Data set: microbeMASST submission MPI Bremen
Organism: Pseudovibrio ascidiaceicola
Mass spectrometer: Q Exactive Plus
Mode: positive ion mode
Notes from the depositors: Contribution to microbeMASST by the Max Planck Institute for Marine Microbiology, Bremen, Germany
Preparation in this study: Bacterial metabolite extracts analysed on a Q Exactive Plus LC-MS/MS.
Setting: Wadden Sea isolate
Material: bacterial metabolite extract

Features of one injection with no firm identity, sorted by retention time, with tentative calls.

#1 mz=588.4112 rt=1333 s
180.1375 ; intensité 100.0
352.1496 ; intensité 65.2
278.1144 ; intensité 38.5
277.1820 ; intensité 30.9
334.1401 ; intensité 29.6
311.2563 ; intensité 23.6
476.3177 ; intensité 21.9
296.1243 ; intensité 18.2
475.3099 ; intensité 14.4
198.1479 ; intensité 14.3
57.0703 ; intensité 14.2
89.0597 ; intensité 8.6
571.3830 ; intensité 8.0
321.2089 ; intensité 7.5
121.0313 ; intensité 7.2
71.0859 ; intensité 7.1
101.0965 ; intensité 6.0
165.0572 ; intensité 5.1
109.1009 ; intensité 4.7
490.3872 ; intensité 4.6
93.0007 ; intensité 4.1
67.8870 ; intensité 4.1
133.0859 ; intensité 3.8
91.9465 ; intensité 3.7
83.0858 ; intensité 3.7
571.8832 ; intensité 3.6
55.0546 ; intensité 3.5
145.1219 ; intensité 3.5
Low-mass fragments fit 101.0965 C6H13O+, 89.0597 C4H9O2+, 71.0859 C5H11+, 57.0703 C4H9+.

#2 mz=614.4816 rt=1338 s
89.0598 ; intensité 100.0 "C4H9O2+"
473.3208 ; intensité 77.5
133.0855 ; intensité 60.2 "C6H13O3+"
71.0858 ; intensité 47.0 "C5H11+"
57.0704 ; intensité 37.2 "C4H9+"
184.0722 ; intensité 25.8 "C9H12O4+•"
85.1012 ; intensité 20.5 "C6H13+"
457.2852 ; intensité 16.4
513.3438 ; intensité 16.3
177.1121 ; intensité 8.8 "C8H17O4+"
439.3347 ; intensité 7.6
120.9657 ; intensité 6.2
451.3389 ; intensité 6.0
164.0074 ; intensité 6.0
571.2938 ; intensité 5.6
95.0854 ; intensité 5.4 "C7H11+"
67.8937 ; intensité 5.3
81.0698 ; intensité 5.0 "C6H9+"
583.6866 ; intensité 4.3
470.3735 ; intensité 4.1
338.7971 ; intensité 4.1
471.3269 ; intensité 4.1
149.8796 ; intensité 4.0
430.4775 ; intensité 4.0
393.4664 ; intensité 3.9
83.0860 ; intensité 3.8
450.1117 ; intensité 3.8
62.9563 ; intensité 3.7
C31H68NO10+; most likely C31H64O10 as [M+NH4]+. No structure assigned. Likely class: Organooxygen compounds. Estimated probability 0.75.
Structure candidates for C31H64O10 [M+NH4]+, most likely first: 38% CCCCCCCCCCCCCOCCOCCOCCOCCOCCOCCOCCOCCOCCO | 62% something else

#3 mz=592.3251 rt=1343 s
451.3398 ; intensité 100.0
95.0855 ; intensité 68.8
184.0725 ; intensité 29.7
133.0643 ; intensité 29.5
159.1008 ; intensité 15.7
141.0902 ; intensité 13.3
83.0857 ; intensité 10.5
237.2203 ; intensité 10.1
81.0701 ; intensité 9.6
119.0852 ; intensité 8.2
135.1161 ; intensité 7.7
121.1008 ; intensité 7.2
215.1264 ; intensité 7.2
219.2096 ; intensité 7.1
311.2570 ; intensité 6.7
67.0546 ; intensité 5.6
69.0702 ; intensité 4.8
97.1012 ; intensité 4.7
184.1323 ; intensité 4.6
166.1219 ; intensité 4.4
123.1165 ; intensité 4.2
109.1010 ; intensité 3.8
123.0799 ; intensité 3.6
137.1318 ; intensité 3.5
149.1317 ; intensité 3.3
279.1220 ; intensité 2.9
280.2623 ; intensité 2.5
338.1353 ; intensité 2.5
Tentative formulas, best first: C30H51NNaO7S+ (96% of fragment height). Low-mass fragments fit 135.1161 C10H15+, 121.1008 C9H13+, 119.0852 C9H11+, 95.0855 C7H11+, 83.0857 C6H11+, 81.0701 C6H9+, 67.0546 C5H7+.

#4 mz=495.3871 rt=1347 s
89.0598 ; intensité 100.0 "C4H9O2+"
368.3496 ; intensité 46.0
57.0704 ; intensité 42.3 "C4H9+"
71.0859 ; intensité 37.9 "C5H11+"
340.3199 ; intensité 35.2
123.1167 ; intensité 29.9 "C9H15+"
341.3006 ; intensité 27.7
133.0855 ; intensité 24.3 "C6H13O3+"
283.2616 ; intensité 21.7
58.0655 ; intensité 21.0
81.0700 ; intensité 19.3 "C6H9+"
311.2930 ; intensité 18.0
95.0855 ; intensité 15.4 "C7H11+"
383.1388 ; intensité 12.2
83.0857 ; intensité 7.1 "C6H11+"
155.0098 ; intensité 7.0
101.0961 ; intensité 6.3 "C6H13O+"
439.2010 ; intensité 5.9
102.0914 ; intensité 5.5
69.0704 ; intensité 5.1 "C5H9+"
145.1221 ; intensité 4.3 "C8H17O2+"
85.1014 ; intensité 4.0
67.8890 ; intensité 3.9
55.0548 ; intensité 3.9
369.3513 ; intensité 3.3
73.0652 ; intensité 3.1
97.1010 ; intensité 3.0
224.2597 ; intensité 2.8
Tentative composition C26H55O8+. Estimated probability 0.58.
Structure candidates for C26H54O8 [M+H]+, most likely first: 38% Dodecylheptaglycol, CCCCCCCCCCCCOCCOCCOCCOCCOCCOCCOCCO | 62% something else

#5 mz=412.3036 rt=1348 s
148.0596 ; intensité 100.0 "C5H10NO4+"
130.0495 ; intensité 74.5 "C5H8NO3+"
102.0547 ; intensité 26.3 "C4H8NO2+"
84.0445 ; intensité 23.3 "C4H6NO+"
74.0967 ; intensité 14.9 "C4H12N+"
95.0858 ; intensité 6.9 "C7H11+"
57.0703 ; intensité 6.6 "C4H9+"
81.0701 ; intensité 6.0 "C6H9+"
109.1011 ; intensité 5.0 "C8H13+"
83.0857 ; intensité 4.8 "C6H11+"
69.0704 ; intensité 4.6 "C5H9+"
67.8876 ; intensité 4.3
97.1012 ; intensité 3.8
119.0852 ; intensité 3.8
58.0657 ; intensité 3.7
123.1160 ; intensité 3.7
265.2512 ; intensité 3.4
52.0553 ; intensité 3.3
210.0327 ; intensité 3.2
228.8156 ; intensité 3.1
67.8920 ; intensité 3.0
Tentatively the lipid FA 18:1 amide of glutamic acid (C23H41NO5, [M+H]+). Estimated probability 0.52.

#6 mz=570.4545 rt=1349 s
89.0597 ; intensité 100.0 "C4H9O2+"
133.0853 ; intensité 69.6 "C6H13O3+"
71.0858 ; intensité 31.8 "C5H11+"
57.0704 ; intensité 30.2 "C4H9+"
85.1014 ; intensité 24.4 "C6H13+"
115.0863 ; intensité 14.3
103.0390 ; intensité 13.2 "C4H7O3+"
177.1113 ; intensité 12.5 "C8H17O4+"
458.2881 ; intensité 10.6
87.0441 ; intensité 5.5 "C4H7O2+"
70.0655 ; intensité 4.2
514.3500 ; intensité 4.1
111.1167 ; intensité 4.1 "C8H15+"
73.0651 ; intensité 3.8
383.8564 ; intensité 3.4
392.8657 ; intensité 3.2
116.0902 ; intensité 2.8
58.9734 ; intensité 2.8
81.0702 ; intensité 2.7
231.0854 ; intensité 2.6
[M+NH4]+ of C29H60O9; a weak lead is CCCCCCCCCCCCCOCCOCCOCCOCCOCCOCCOCCOCCO or something close to it. Likely class: Organooxygen compounds. Estimated probability 0.53.
Structure candidates for C29H60O9 [M+NH4]+, most likely first: 53% CCCCCCCCCCCCCOCCOCCOCCOCCOCCOCCOCCOCCO | 5% CC(C)CCCCCCCCCCOCCOCCOCCOCCOCCOCCOCCOCCO | 4% CCCCCCCCCCCC(C)OCCOCCOCCOCCOCCOCCOCCOCCO | 38% something else

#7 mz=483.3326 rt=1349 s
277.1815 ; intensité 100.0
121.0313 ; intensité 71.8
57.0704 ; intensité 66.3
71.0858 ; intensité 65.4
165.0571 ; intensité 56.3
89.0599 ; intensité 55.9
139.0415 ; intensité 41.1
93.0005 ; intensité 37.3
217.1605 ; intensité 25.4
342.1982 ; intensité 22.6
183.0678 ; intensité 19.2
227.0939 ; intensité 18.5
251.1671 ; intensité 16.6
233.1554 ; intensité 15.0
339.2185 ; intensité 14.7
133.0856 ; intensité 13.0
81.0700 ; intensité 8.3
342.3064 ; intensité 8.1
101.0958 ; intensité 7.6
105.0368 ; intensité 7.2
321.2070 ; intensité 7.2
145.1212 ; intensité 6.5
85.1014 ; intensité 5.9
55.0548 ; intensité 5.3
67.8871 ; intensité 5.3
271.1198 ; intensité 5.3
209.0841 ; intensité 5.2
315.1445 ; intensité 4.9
Tentative formulas, best first: C24H51O7S+ (85% of fragment height). Low-mass fragments fit 133.0856 C6H13O3+, 101.0958 C6H13O+, 89.0599 C4H9O2+, 85.1014 C6H13+, 81.0700 C6H9+, 71.0858 C5H11+, 57.0704 C4H9+, 55.0548 C4H7+. Commonly read as 89.0599 (polyethylene glycol unit), though other structures fit.

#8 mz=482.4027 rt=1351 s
341.1938 ; intensité 100.0
89.0598 ; intensité 74.5
341.3027 ; intensité 51.1
133.0855 ; intensité 49.7
81.0699 ; intensité 35.2 "C6H9+"
95.0856 ; intensité 33.9 "C7H11+"
57.0703 ; intensité 29.8 "C4H9+"
71.0857 ; intensité 29.3 "C5H11+"
85.1013 ; intensité 26.7 "C6H13+"
127.0748 ; intensité 15.4 "C7H11O2+"
177.1115 ; intensité 14.5
141.0904 ; intensité 8.2 "C8H13O2+"
159.1013 ; intensité 8.0 "C8H15O3+"
283.1743 ; intensité 8.0 "C12H27O7+"
62.0606 ; intensité 6.2
123.1161 ; intensité 4.6 "C9H15+"
184.0729 ; intensité 4.4
67.8908 ; intensité 4.4
145.0856 ; intensité 4.4 "C7H13O3+"
109.1006 ; intensité 4.0 "C8H13+"
280.9192 ; intensité 3.8
131.0712 ; intensité 3.6
333.9123 ; intensité 3.5
Tentative composition C25H56NO7+. The call may need more than this one scan. Estimated probability 0.61.
Structure candidates for C25H52O7 [M+NH4]+, most likely first: 20% CCCCCCCCCCCCCOCCOCCOCCOCCOCCOCCO | 80% something else
